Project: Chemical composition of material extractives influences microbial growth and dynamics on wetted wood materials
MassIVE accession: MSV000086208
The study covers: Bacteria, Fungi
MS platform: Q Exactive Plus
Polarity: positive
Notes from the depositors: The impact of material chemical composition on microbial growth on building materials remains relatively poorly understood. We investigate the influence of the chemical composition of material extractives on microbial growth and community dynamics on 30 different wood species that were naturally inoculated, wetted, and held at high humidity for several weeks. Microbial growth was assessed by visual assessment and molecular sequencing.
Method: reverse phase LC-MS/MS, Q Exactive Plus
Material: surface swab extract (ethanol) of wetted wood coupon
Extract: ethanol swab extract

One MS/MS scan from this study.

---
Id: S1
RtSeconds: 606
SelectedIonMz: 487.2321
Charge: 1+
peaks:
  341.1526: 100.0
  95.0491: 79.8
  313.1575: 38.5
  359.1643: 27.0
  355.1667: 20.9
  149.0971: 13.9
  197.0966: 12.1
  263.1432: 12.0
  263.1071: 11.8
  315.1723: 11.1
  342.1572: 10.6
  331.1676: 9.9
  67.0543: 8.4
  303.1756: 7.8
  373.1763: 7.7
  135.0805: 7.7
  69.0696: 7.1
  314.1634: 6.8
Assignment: Small ions: 69.0696 C5H9+.
